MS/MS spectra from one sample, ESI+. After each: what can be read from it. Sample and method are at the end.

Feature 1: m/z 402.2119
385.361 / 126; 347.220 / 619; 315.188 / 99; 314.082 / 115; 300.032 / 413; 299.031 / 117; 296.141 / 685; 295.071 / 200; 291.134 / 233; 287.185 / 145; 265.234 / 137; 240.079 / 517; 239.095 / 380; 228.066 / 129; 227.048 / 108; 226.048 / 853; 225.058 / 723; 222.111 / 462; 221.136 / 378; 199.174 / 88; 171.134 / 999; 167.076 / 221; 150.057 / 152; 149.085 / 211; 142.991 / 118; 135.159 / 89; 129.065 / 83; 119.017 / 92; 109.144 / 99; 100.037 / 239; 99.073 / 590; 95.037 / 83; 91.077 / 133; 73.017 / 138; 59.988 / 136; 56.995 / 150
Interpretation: Reads as siloxane background ion. A better scan would help confirm this. Confidence 0.93. RT 16.7 min.

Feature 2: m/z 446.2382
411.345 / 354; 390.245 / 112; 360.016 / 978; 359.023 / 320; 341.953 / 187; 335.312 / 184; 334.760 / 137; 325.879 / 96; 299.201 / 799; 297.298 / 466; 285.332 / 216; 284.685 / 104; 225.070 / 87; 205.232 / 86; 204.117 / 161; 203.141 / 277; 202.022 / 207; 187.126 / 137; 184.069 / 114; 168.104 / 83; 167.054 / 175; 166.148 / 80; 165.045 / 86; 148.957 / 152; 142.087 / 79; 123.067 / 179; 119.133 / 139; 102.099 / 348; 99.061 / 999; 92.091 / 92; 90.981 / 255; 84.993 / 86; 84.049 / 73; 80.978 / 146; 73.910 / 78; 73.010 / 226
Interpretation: Ion formula probably C21H36NO9+. Some main peaks are unassigned, so the spectrum may be mixed. RT 16.7 min.

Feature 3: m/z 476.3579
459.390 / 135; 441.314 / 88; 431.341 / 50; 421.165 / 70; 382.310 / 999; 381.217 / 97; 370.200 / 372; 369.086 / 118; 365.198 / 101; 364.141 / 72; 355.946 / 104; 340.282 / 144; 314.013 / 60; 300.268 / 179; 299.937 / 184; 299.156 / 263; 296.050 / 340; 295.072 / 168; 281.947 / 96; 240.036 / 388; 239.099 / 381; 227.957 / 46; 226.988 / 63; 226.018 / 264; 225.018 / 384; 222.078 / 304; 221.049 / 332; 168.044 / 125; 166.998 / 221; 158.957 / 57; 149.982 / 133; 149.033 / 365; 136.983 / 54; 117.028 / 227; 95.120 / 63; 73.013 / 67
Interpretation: Reads as siloxane background ion. A better scan would help confirm this. Confidence 0.93. RT 16.7 min.

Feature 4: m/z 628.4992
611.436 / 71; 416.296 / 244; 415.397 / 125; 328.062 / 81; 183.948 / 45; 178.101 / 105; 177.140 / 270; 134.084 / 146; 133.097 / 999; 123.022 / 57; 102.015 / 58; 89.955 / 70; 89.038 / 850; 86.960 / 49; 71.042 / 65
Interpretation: Composition C32H70NO10+; not identified further. A better scan would help confirm this. Some main peaks are unassigned, so the spectrum may be mixed. RT 16.7 min.

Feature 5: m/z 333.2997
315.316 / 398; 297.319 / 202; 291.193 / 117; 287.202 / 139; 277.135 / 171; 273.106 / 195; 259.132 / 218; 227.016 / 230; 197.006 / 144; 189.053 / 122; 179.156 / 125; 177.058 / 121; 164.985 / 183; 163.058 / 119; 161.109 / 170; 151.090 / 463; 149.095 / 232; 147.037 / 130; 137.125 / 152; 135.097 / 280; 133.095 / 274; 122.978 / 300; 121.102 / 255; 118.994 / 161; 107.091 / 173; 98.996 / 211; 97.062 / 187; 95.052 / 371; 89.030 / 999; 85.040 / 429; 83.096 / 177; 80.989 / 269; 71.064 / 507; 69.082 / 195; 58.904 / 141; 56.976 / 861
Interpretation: Formula: undetermined. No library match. RT 16.7 min.

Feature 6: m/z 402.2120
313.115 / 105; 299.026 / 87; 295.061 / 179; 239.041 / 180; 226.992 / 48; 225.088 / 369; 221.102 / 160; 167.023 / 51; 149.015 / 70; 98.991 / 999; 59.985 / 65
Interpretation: Reads as siloxane background ion. A better scan would help confirm this. Confidence 0.93. RT 16.7 min.

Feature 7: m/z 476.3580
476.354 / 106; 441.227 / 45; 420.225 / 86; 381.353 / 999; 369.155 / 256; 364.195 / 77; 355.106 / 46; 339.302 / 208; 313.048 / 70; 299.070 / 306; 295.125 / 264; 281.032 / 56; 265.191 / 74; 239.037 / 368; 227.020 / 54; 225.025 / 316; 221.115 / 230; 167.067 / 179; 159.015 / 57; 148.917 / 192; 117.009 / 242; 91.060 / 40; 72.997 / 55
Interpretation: Reads as siloxane background ion. A better scan would help confirm this. Confidence 0.93. RT 16.7 min.

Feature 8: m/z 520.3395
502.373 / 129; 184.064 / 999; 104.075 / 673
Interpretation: Ion formula probably C26H51NO7P+. Confidence 0.55. RT 16.7 min.

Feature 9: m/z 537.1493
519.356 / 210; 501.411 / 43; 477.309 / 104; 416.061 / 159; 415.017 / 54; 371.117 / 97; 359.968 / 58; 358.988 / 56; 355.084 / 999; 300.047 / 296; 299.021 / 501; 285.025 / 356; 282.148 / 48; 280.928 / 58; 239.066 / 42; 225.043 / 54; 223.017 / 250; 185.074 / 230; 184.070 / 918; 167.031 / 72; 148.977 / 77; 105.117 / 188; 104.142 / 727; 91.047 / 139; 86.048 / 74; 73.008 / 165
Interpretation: Reads as siloxane background ion. A better scan would help confirm this. Confidence 0.93. RT 16.7 min.

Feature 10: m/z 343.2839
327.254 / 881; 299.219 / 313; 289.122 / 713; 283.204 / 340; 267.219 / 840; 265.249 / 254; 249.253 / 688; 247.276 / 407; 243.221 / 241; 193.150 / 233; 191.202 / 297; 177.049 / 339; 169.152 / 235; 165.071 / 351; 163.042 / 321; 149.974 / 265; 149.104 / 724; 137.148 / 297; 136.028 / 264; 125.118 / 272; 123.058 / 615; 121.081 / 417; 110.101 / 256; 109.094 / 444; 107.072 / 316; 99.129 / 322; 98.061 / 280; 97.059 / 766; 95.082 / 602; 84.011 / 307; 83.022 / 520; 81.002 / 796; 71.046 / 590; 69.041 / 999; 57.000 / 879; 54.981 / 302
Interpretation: Composition C20H39O4+; not identified further. A better scan would help confirm this. Some main peaks are unassigned, so the spectrum may be mixed. RT 16.7 min.

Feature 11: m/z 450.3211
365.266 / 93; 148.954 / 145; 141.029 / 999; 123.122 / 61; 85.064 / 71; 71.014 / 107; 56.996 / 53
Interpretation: Ion formula probably C26H44NO5+. A better scan would help confirm this. Some main peaks are unassigned, so the spectrum may be mixed. RT 16.7 min.

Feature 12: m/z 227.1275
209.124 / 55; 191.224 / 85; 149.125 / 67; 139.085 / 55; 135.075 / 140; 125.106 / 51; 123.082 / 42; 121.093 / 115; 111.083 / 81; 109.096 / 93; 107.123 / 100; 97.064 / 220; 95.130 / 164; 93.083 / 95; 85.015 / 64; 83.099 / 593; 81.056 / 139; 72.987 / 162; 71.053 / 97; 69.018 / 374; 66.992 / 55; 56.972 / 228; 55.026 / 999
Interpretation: Composition C12H19O4+; not identified further. A better scan would help confirm this. Some main peaks are unassigned, so the spectrum may be mixed. RT 16.7 min.

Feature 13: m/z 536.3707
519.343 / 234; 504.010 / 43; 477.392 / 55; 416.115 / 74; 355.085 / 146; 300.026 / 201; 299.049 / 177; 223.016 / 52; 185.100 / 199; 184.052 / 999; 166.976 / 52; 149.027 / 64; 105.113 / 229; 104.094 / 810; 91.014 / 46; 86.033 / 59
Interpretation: Composition C27H55NO7P+; not identified further. A better scan would help confirm this. Some main peaks are unassigned, so the spectrum may be mixed. RT 16.7 min.

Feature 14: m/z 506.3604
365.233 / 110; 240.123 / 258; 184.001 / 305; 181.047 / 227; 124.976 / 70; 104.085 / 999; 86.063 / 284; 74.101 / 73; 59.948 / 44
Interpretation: Ion formula probably C26H53NO6P+. A better scan would help confirm this. RT 16.7 min.

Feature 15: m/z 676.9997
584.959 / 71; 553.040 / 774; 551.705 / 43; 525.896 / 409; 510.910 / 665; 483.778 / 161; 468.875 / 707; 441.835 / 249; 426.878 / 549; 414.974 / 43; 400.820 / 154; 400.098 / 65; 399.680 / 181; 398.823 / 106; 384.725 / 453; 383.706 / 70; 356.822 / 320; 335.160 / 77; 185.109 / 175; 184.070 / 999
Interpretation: Reads as inorganic or metal-containing ion. Confidence 0.65. RT 16.7 min.

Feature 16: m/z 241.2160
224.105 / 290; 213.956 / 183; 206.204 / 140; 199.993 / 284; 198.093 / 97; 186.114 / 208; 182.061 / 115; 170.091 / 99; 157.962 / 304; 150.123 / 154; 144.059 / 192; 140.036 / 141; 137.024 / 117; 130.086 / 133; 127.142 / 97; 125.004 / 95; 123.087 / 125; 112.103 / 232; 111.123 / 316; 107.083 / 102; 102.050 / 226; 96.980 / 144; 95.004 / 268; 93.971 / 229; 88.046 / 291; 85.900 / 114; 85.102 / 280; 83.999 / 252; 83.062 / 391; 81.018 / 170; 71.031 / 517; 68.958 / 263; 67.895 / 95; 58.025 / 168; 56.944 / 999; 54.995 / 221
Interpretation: Composition C15H29O2+; not identified further. A better scan would help confirm this. Some main peaks are unassigned, so the spectrum may be mixed. RT 16.7 min.

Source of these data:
Sample origin: Homo sapiens
Mass spectrometer: Orbitrap Eclipse
Study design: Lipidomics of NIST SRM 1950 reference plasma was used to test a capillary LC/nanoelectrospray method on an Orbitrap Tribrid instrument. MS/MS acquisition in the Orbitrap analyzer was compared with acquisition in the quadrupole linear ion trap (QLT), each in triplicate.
Run details: method: MS/MS in quadrupole linear ion trap; material: plasma (NIST SRM 1950 reference material)
Dataset: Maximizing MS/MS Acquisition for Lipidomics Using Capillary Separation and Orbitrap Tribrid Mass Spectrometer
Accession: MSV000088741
